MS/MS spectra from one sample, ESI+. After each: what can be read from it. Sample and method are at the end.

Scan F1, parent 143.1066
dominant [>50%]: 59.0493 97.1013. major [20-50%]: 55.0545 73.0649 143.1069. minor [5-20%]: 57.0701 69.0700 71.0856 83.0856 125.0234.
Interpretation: C8H15O2+; most likely C8H14O2 as [M+H]+. No structure assigned. The spectrum may be mixed. Eluted at 8.5 min. Collision energy 60.
Peak formulas, by exact mass: m/z 143.1069 C8H15O2+ precursor; m/z 97.1013 C7H13+ (CH2O2 lost); m/z 83.0856 C6H11+ (C2H4O2 lost); m/z 73.0649 C4H9O+ (C4H6O lost); m/z 71.0856 C5H11+ (C3H4O2 lost); m/z 69.0700 C5H9+ (C3H6O2 lost); m/z 59.0493 C3H7O+ (C5H8O lost); m/z 57.0701 C4H9+ (C4H6O2 lost); m/z 55.0545 C4H7+ (C4H8O2 lost)

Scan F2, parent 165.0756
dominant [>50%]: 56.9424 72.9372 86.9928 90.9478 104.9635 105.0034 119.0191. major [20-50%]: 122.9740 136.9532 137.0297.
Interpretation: C6H13O5+; most likely C6H12O5 as [M+H]+. No structure assigned. Much of the strong signal is not assigned to this ion. The spectrum may be mixed. Eluted at 8.5 min. Collision energy 60.

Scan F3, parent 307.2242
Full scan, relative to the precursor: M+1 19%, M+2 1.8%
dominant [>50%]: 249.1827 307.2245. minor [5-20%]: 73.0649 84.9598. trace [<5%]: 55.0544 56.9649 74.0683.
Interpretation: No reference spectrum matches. Formula candidates: C17H32NaO3+ 0.10. Fragments with one fitting formula: 73.0649 C4H9O+. Eluted at 8.6 min. Collision energy 60.

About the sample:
Sample origin: Cormus domestica
Acquired on: Thermo Q Exactive Orbitrap
Material: fruit
Method: positive mode, data-dependent top5 MS2
Time: T1 (harvest ripening stage 1)
Extract: ethanol:water 4:1
This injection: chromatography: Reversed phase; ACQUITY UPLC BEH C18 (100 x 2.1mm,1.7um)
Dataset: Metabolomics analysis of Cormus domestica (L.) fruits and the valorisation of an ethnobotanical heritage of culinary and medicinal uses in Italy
